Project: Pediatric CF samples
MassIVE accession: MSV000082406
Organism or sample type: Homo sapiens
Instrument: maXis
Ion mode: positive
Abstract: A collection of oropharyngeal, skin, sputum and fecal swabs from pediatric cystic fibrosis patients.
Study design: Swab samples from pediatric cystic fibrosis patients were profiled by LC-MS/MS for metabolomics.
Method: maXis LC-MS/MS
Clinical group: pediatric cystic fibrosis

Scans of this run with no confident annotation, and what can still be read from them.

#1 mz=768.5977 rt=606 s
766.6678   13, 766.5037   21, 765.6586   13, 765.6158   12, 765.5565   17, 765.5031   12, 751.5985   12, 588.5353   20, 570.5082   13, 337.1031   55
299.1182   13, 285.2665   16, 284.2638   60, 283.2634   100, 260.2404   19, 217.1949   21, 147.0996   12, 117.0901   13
Tentative composition C44H82NO9+. This scan alone may not settle the call.

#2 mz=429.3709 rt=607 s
429.3710   100 <C29H49O2+ precursor>, 411.3575   32, 393.3525   12 <C29H45+ (loss of 2 H2O)>, 211.1496   10, 201.1272   11 <C14H17O+>, 175.1106   38 <C12H15O+>, 173.1315   11 <C13H17+>, 163.1487   10, 161.1313   10 <C12H17+>, 161.0947   12 <C11H13O+>
159.1161   20 <C12H15+>, 157.1007   16 <C12H13+>, 145.1019   14, 135.1157   10 <C10H15+>, 133.1001   15 <C10H13+>, 121.1002   10 <C9H13+>, 107.0847   12 <C8H11+>, 95.0858   26 <C7H11+>
Tentatively CCC(CCC(C)C1CCC2C3C(=O)C=C4CC(O)CCC4(C)C3CCC12C)C(C)C or a related isomer (C29H48O2, [M+H]+). Class: Steroids and steroid derivatives. Confidence 0.50.
Candidates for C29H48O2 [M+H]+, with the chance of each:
  CCC(CCC(C)C1CCC2C3C(=O)C=C4CC(O)CCC4(C)C3CCC12C)C(C)C: 0.24
  6alpha-hydroxystigmast-4-en-3-one, CCC(CCC(C)C1CCC2C3CC(O)C4=CC(=O)CCC4(C)C3CCC12C)C(C)C: 0.10
  CCC(CCC(C)C1CCC2C3C(C=O)=C4CC(O)CCC4(C)C3CCC12C)C(C)C: 0.05
  not listed: 0.61

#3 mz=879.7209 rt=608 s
879.7300   28, 877.6748   14, 809.5924   6, 808.5752   7, 471.3130   7, 470.3653   28, 469.3627   63 <C29H50NaO3+>, 452.3550   30, 451.3531   100 <C29H48NaO2+>, 365.1411   7
315.2859   13, 310.2820   33, 309.2765   99, 291.2220   6, 247.1529   7, 226.9512   7, 177.1078   6, 117.0915   10 <C6H13O2+>
Tentative composition C58H96NaO4+. This scan alone may not settle the call. Confidence 0.85.

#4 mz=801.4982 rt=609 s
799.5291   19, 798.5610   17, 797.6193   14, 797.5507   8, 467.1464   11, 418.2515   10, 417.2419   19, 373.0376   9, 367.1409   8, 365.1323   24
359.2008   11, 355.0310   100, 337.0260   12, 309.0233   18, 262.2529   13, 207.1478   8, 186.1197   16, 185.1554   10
Tentative composition C42H73O14+. This scan alone may not settle the call.

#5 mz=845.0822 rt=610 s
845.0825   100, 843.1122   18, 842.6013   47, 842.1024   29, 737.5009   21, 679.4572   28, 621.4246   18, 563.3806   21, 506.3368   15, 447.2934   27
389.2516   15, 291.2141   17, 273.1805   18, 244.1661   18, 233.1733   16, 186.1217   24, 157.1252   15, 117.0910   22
Low-mass fragments fit 117.0910 C6H13O2+. No confident formula. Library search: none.

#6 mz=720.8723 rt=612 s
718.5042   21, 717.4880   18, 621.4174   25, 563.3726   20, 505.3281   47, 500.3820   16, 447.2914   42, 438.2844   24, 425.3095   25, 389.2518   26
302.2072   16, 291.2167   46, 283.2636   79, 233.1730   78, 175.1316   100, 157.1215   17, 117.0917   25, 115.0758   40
Low-mass fragments fit 115.0758 C6H11O2+. No confident formula. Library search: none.

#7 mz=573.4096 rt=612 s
573.4148   14 <C33H58NaO6+ precursor>, 571.4306   8, 571.3858   13, 571.0480   15, 457.3272   6 <C27H46NaO4+ (loss of C6H12O2)>, 369.3294   12, 338.1049   9, 337.0965   7, 319.1870   12 <C17H28NaO4+>, 318.1789   14 <C17H27NaO4+•>
318.1412   9, 317.1710   100 <C17H26NaO4+>, 245.1457   7, 227.1228   8, 203.0631   6, 135.1185   6, 134.0973   7, 125.0995   9
Tentative composition C33H58NaO6+. This scan alone may not settle the call. Confidence 0.79.

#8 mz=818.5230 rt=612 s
816.0591   17, 815.6694   16, 815.5499   22, 814.6586   22, 737.5052   14, 563.3651   17, 505.3793   12, 447.2939   22 <C23H43O8+>, 429.0966   17, 411.0840   35
356.0271   20, 355.0275   100 <C14H11O11+>, 293.2103   18 <C18H29O3+>, 233.1762   17 <C15H23NO+•>, 219.2188   14, 175.1331   36 <C9H19O3+>, 157.1208   14, 117.0914   22 <C6H13O2+>
Tentative composition C42H76NO14+. Confidence 0.73.

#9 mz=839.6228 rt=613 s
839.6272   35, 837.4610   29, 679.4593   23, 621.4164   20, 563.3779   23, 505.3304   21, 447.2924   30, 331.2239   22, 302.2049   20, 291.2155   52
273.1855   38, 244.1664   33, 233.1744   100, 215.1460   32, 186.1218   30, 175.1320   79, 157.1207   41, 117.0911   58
Low-mass fragments fit 117.0911 C6H13O2+. No confident formula. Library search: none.

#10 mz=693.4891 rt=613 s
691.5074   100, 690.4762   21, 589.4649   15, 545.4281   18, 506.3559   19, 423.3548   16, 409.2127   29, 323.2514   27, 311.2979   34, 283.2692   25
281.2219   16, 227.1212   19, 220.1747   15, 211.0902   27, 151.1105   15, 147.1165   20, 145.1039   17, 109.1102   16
Low-mass fragments fit 147.1165 C11H15+. No confident formula. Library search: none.

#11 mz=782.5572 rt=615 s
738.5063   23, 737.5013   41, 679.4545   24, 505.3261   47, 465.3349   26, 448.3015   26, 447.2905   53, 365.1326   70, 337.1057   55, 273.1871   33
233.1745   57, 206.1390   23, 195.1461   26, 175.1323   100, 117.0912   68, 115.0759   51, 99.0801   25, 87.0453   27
Mass differences fit C2H7N to 737.5013. Low-mass fragments fit 117.0912 C6H13O2+. No confident formula. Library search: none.

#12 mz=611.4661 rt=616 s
609.5010   7, 609.4542   11, 608.4573   6, 424.3621   41, 423.3627   100 <C30H47O+ (loss of C9H16O4)>, 327.2654   7, 285.2253   6, 281.2737   6, 280.2676   7, 262.2462   18
259.2128   7, 243.2096   7 <C18H27+>, 189.1637   7 <C14H21+>, 171.1406   6, 149.1245   6, 127.1118   6 <C8H15O+>, 123.0387   6, 109.1002   11 <C8H13+>
Tentative composition C39H63O5+. This scan alone may not settle the call. Confidence 0.82.

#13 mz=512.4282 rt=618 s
509.4142   14, 211.1338   49 <C15H17N+•>, 193.1204   72, 175.1110   100 <C12H15O+>, 165.1261   28 <C11H17O+>, 157.1011   21 <C12H13+>, 151.1115   42 <C10H15O+>, 147.1162   37 <C11H15+>, 133.1005   60 <C10H13+>, 131.0877   23
125.0601   14 <C7H9O2+>, 119.0847   30 <C9H11+>, 113.0602   26 <C6H9O2+>, 109.0636   19 <C7H9O+>, 106.0760   16, 105.0700   22 <C8H9+>, 101.0605   19, 99.0479   40
Tentative composition C30H58NO5+. Confidence 0.61.

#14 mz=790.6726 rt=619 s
790.6783   12 <C45H92NO9+ precursor>, 788.6436   7, 788.5473   12, 787.5226   5, 539.3506   5, 533.4304   5, 445.3049   6, 445.2327   10, 365.1412   6, 315.2833   5
311.2869   14, 310.2795   32, 309.2775   100 <C20H37O2+>, 291.2607   6, 283.2639   6, 243.2089   7 <C18H27+>, 221.1438   5, 135.1243   5
C45H92NO9+; most likely C45H88O9 as [M+NH4]+. No structure assigned. This scan alone may not settle the call. Confidence 0.74.
Candidates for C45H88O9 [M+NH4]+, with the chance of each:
  CCCCCCCCC=CCCCCCCCC(=O)OCCOCCOCCOCCOCCOCCOCCOCCCCCCCCCCCCC (in silico): 0.15
  not listed: 0.85

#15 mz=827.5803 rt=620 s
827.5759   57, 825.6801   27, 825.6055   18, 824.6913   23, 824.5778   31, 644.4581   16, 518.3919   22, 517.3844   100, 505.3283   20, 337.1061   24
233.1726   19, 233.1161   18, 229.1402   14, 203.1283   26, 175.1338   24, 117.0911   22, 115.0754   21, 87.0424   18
Low-mass fragments fit 117.0911 C6H13O2+, 115.0754 C6H11O2+. No confident formula. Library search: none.

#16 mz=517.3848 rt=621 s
517.3874   20 <C30H54NaO5+ precursor>, 515.3652   8, 417.3279   3, 261.1516   3, 255.2384   6, 236.1331   5, 235.1304   45 <C12H20NaO3+>, 234.1138   9, 233.1143   100 <C12H18NaO3+>, 215.0995   3
171.1383   7 <C10H19O2+>, 159.1173   3, 135.1133   4, 131.0816   3, 119.0835   3, 117.0688   3, 111.0810   3, 103.0543   3
Tentative composition C30H54NaO5+. This ion alone may not settle the call. Confidence 0.63.

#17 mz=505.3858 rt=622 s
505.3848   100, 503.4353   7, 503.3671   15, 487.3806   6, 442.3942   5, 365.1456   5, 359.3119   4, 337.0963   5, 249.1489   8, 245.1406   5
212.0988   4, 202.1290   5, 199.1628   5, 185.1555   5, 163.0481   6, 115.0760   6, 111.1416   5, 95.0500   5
Tentative composition C31H53O5+. This scan alone may not settle the call.

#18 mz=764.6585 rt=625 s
764.6613   14 <C43H90NO9+ precursor>, 761.5779   3, 665.8949   2, 630.5365   2, 593.4028   3, 456.3795   2, 455.3164   3, 453.2863   3, 367.2123   2, 355.2958   2
337.0969   3, 287.1801   3, 284.2638   22, 283.2612   100 <C18H35O2+>, 251.1247   2, 183.2131   4, 137.1303   4, 81.0700   2
Tentatively CCCCCCCCCCCCCCCC(=O)OCCOCCOCCOCCOCCOCCOCCOCCCCCCCCCCCCC or a related isomer (C43H86O9, [M+NH4]+). Confidence 0.51.
Candidates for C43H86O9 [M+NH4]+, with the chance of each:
  CCCCCCCCCCCCCCCC(=O)OCCOCCOCCOCCOCCOCCOCCOCCCCCCCCCCCCC: 0.51
  not listed: 0.49

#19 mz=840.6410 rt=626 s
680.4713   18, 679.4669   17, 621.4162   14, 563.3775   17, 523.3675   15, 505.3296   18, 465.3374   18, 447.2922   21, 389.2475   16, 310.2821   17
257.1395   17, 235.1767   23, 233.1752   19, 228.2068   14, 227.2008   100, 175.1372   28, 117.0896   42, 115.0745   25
Tentative composition C44H90NO13+. This scan alone may not settle the call.

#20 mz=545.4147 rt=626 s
545.4202   46 <C32H58NaO5+ precursor>, 543.5535   6, 543.3811   7, 307.1532   6, 262.1437   14, 261.1444   100 <C14H22NaO3+>, 261.1035   6, 259.1350   6, 255.2293   6, 235.1375   8
232.2131   8, 204.0715   7, 163.1230   9, 161.1354   7, 151.0752   7 <C9H11O2+>, 149.0954   6 <C10H13O+>, 135.1107   6, 109.0662   6
Tentative composition C32H58NaO5+. This scan alone may not settle the call. Confidence 0.72.

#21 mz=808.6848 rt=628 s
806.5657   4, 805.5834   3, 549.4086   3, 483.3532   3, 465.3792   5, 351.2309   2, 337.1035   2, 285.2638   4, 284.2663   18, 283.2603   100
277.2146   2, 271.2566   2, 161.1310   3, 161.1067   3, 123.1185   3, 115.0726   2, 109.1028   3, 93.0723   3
Tentative composition C45H94NO10+. This scan alone may not settle the call. Some main peaks are unassigned, so the spectrum may be mixed.

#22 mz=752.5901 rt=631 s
750.5810   12, 749.6030   7, 749.5143   4, 727.1339   4, 477.2739   4, 471.3075   4, 415.3060   3, 365.1371   7, 312.2978   5, 311.2985   11
255.2321   3, 228.2003   29, 227.1987   100 <C14H27O2+>, 207.1357   6, 205.1613   4, 187.0971   3, 183.0948   5, 157.0997   4
Tentative composition C40H82NO11+. This scan alone may not settle the call. Confidence 0.60.
Candidates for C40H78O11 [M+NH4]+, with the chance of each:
  CCCCCCCCCCCC(=O)OCCOCCOCCOCCOCCOCCOCCOCCOC(=O)CCCCCCCCCCC: 0.42
  not listed: 0.58

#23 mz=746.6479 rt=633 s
744.5731   5, 743.5660   7, 725.8286   7, 678.5903   10, 463.3182   6, 422.2304   4, 397.3802   4 <C29H49+>, 349.1993   6, 312.2995   12, 311.2950   15 <C20H39O2+>
310.2801   24, 309.2771   100 <C20H37O2+>, 280.1849   4, 271.2618   4 <C17H35O2+>, 255.2295   5, 191.1793   5 <C14H23+>, 177.1150   8, 107.0885   4
Tentative composition C43H88NO8+. This ion alone may not settle the call. Confidence 0.64.

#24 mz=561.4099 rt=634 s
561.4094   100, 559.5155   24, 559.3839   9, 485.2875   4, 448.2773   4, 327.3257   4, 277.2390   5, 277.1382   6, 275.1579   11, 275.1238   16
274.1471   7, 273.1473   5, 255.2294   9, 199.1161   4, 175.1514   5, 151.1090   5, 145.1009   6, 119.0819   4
Low-mass fragments fit 145.1009 C11H13+. No confident formula. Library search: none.

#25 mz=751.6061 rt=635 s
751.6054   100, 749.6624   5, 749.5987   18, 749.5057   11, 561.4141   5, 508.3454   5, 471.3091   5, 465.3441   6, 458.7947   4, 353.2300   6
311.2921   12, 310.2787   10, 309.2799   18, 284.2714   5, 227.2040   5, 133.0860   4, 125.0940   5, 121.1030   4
Low-mass fragments fit 133.0860 C6H13O3+. Often a marker: 133.0860 (polyethylene glycol unit); isomers are possible. No confident formula. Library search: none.
